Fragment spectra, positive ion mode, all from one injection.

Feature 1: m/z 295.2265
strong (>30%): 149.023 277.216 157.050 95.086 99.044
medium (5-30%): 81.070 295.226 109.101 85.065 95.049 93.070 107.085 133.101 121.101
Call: Ion formula C18H31O3+; adduct and structure open. tR 2.2 min.
Peak formulas, by exact mass: 295.226 = C18H31O3+ (precursor) | 277.216 = C18H29O2+ (loss of H2O) | 133.101 = C10H13+ | 121.101 = C9H13+ | 109.101 = C8H13+ | 107.085 = C8H11+ | 99.044 = C5H7O2+ | 95.086 = C7H11+ | 95.049 = C6H7O+ | 93.070 = C7H9+ | 85.065 = C5H9O+ | 81.070 = C6H9+

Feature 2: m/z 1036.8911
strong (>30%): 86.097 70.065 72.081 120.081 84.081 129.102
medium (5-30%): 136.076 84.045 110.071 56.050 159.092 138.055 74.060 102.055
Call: Unknown. tR 2.2 min.

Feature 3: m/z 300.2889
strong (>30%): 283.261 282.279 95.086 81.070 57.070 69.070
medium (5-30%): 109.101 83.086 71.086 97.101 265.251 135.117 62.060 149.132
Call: Ion formula C18H38NO2+; adduct and structure open. tR 2.5 min.
Peak formulas, by exact mass: 282.279 = C18H36NO+ (loss of H2O) | 149.132 = C11H17+ | 135.117 = C10H15+ | 109.101 = C8H13+ | 97.101 = C7H13+ | 95.086 = C7H11+ | 83.086 = C6H11+ | 81.070 = C6H9+ | 71.086 = C5H11+ | 69.070 = C5H9+ | 57.070 = C4H9+

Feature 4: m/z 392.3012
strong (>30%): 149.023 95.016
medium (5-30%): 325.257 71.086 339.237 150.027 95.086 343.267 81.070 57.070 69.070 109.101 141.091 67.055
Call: No confident match or formula. tR 2.4 min.

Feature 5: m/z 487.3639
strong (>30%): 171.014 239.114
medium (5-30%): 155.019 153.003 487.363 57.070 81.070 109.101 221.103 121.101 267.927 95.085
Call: Unassigned. tR 2.8 min.

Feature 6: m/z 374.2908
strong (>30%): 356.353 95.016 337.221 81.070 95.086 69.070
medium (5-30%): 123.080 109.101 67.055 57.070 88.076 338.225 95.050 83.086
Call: No annotation. tR 2.3 min.

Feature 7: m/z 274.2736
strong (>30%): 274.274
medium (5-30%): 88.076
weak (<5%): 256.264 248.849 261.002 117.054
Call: Ion formula C16H36NO2+; adduct and structure open. tR 3.1 min.
Peak formulas, by exact mass: 274.274 = C16H36NO2+ (precursor) | 256.264 = C16H34NO+ (loss of H2O) | 88.076 = C4H10NO+
Structure candidates, most likely first: Palmitic acid, CCCCCCCCCCCCCCCC(=O)O as [M+NH4]+, p=0.30 | Lauryldiethanolamine, CCCCCCCCCCCCN(CCO)CCO as [M+H]+, p=0.11 | none of these, p=0.59

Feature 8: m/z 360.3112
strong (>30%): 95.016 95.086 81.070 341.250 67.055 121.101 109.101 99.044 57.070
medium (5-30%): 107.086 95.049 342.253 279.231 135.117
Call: Ion formula probably C20H42NO4+. Another ion of the same compound would help confirm this. tR 2.3 min.
Peak formulas, by exact mass: 279.231 = C18H31O2+ (loss of C2H11NO2) | 135.117 = C10H15+ | 121.101 = C9H13+ | 109.101 = C8H13+ | 107.086 = C8H11+ | 99.044 = C5H7O2+ | 95.086 = C7H11+ | 95.049 = C6H7O+ | 81.070 = C6H9+ | 67.055 = C5H7+ | 57.070 = C4H9+

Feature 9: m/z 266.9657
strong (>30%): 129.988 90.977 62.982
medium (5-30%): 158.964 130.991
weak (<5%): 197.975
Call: Reads as inorganic or metal-containing ion. tR 4.3 min.

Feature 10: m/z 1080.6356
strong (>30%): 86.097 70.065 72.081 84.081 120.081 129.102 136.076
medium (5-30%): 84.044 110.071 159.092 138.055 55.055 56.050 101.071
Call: No confident match or formula. tR 2.2 min.

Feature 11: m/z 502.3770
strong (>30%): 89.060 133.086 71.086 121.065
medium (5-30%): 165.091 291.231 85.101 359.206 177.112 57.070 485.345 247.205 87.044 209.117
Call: Tentatively CCCCCCCCCc1ccc(OCCOCCOCCOCCOCCOCCO)cc1 or a related isomer (C27H48O7, [M+NH4]+). Class: Benzene and substituted derivatives. tR 2.6 min.
Peak formulas, by exact mass: 359.206 = C18H31O7+ | 247.205 = C17H27O+ | 209.117 = C12H17O3+ | 165.091 = C10H13O2+ | 121.065 = C8H9O+ | 87.044 = C4H7O2+ | 85.101 = C6H13+ | 71.086 = C5H11+ | 57.070 = C4H9+
Structure candidates for C27H48O7 [M+NH4]+, most likely first: CCCCCCC(C)(C)c1ccc(OCCOCCOCCOCCOCCOCCO)cc1, p=0.21 | CCCCCCCCCc1ccc(OCCOCCOCCOCCOCCOCCO)cc1, p=0.14 | none of these, p=0.65

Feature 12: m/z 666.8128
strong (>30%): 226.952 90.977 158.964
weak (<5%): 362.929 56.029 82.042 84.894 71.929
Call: Reads as inorganic or metal-containing ion. tR 3.7 min.

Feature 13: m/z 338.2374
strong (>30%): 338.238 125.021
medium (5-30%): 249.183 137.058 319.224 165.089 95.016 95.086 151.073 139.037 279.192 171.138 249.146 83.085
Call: Unassigned. tR 2.4 min.

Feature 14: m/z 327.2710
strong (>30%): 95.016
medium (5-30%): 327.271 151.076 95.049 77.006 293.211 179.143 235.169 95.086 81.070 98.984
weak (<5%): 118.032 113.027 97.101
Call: Not annotated. tR 2.4 min.

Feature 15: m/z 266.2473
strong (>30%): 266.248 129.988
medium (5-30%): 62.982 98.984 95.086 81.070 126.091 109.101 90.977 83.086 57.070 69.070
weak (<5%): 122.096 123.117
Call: Ion formula probably C17H32NO+. tR 2.6 min.

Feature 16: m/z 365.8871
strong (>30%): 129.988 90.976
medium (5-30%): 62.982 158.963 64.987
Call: Reads as inorganic or metal-containing ion. tR 5.2 min.

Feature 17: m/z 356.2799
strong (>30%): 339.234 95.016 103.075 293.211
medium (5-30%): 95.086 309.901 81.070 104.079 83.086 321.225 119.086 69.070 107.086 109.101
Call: Ion formula probably C20H38NO4+. Some main peaks are unassigned, so the spectrum may be mixed. tR 2.5 min.

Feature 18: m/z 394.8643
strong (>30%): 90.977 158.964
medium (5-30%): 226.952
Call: Reads as inorganic or metal-containing ion. tR 3.1 min.

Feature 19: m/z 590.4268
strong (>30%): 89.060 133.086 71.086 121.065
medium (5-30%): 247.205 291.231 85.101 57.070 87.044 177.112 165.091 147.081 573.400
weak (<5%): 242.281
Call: Tentatively CCCCCCCCCc1ccc(OCCOCCOCCOCCOCCOCCOCCOCCO)cc1 or a related isomer (C31H56O9, [M+NH4]+). Class: Phenol ethers. tR 2.6 min.
Peak formulas, by exact mass: 573.400 = C31H57O9+ (loss of NH3) | 291.231 = C19H31O2+ | 247.205 = C17H27O+ | 165.091 = C10H13O2+ | 147.081 = C10H11O+ | 121.065 = C8H9O+ | 87.044 = C4H7O2+ | 85.101 = C6H13+ | 71.086 = C5H11+ | 57.070 = C4H9+
Structure candidates for C31H56O9 [M+NH4]+, most likely first: CCCCCCCCCc1ccc(OCCOCCOCCOCCOCCOCCOCCOCCO)cc1, p=0.25 | CCCCCCC(C)(C)c1ccc(OCCOCCOCCOCCOCCOCCOCCOCCO)cc1, p=0.07 | CCC(C)CCC(CC)c1ccc(OCCOCCOCCOCCOCCOCCOCCOCCO)cc1, p=0.03 | none of these, p=0.65

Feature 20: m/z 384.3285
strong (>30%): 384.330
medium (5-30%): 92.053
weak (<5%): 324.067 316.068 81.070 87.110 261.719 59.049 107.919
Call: No annotation. tR 3.0 min.

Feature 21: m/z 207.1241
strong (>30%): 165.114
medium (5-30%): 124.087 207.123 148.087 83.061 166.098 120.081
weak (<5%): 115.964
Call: Likely formula C10H14N4O ([M+H]+, ion C10H15N4O+). tR 5.0 min.
Peak formulas, by exact mass: 207.123 = C10H15N4O+ (precursor) | 166.098 = C8H12N3O+ (loss of C2H3N) | 165.114 = C8H13N4+ (loss of C2H2O) | 148.087 = C8H10N3+ (loss of C2H5NO) | 124.087 = C6H10N3+ (loss of C4H5NO) | 120.081 = C8H10N+ (loss of C2H5N3O) | 83.061 = C4H7N2+

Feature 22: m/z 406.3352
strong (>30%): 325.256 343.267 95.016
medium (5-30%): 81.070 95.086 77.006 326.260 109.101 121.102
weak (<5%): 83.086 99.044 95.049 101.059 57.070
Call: Ion formula probably C22H48NO3S+. tR 2.4 min.
Peak formulas, by exact mass: 343.267 = C20H39O2S+ (loss of C2H9NO) | 325.256 = C20H37OS+ (loss of C2H11NO2) | 121.102 = C9H13+ | 109.101 = C8H13+ | 101.059 = C5H9O2+ | 99.044 = C5H7O2+ | 95.086 = C7H11+ | 95.049 = C6H7O+ | 95.016 = C2H7O2S+ | 83.086 = C6H11+ | 81.070 = C6H9+ | 77.006 = C2H5OS+ | 57.070 = C4H9+

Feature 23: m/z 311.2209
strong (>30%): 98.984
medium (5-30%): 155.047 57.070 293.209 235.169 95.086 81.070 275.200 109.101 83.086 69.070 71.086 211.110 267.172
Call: Ion formula probably C18H31O4+. tR 2.5 min.

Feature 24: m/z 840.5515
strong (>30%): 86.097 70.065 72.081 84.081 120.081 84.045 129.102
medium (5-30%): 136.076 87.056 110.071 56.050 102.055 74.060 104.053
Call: No annotation. tR 2.2 min.

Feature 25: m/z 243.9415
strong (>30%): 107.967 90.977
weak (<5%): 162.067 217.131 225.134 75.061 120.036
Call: Probably not a sample metabolite as such: salt cluster ion, C2NO5F3Na3+. tR 5.1 min.

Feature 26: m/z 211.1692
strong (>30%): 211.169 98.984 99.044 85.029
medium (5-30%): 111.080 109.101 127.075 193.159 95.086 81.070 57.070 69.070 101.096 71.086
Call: Ion formula C13H23O2+; adduct and structure open. This scan alone may not settle the call. tR 2.5 min.
Peak formulas, by exact mass: 211.169 = C13H23O2+ (precursor) | 193.159 = C13H21O+ (loss of H2O) | 127.075 = C7H11O2+ (loss of C6H12) | 111.080 = C7H11O+ | 109.101 = C8H13+ | 101.096 = C6H13O+ | 99.044 = C5H7O2+ | 95.086 = C7H11+ | 85.029 = C4H5O2+ | 81.070 = C6H9+ | 71.086 = C5H11+ | 69.070 = C5H9+ | 57.070 = C4H9+

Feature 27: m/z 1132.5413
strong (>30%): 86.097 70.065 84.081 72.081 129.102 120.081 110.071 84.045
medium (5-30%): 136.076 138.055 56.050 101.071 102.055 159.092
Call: Unknown. tR 2.2 min.

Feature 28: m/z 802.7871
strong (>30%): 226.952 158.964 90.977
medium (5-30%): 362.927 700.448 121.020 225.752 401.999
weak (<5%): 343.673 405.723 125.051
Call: Probably not a sample metabolite as such: salt cluster ion, C9H13O20Cl2Na11K+. tR 5.1 min.

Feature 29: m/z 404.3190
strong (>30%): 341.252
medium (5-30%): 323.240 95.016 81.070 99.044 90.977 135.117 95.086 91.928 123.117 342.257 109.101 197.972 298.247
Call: Tentative formulas, best first: C22H46NO3S+ (score 0.64, explains 74%). If right, neutral C22H45NO3S, [M+H]+. If C22H46NO3S+: fragments: 341.252 C20H37O2S+, 323.240 C20H35OS+, 135.117 C10H15+, 123.117 C9H15+, 109.101 C8H13+, 99.044 C5H7O2+, 95.086 C7H11+, 95.016 C2H7O2S+, 81.070 C6H9+. tR 2.4 min.
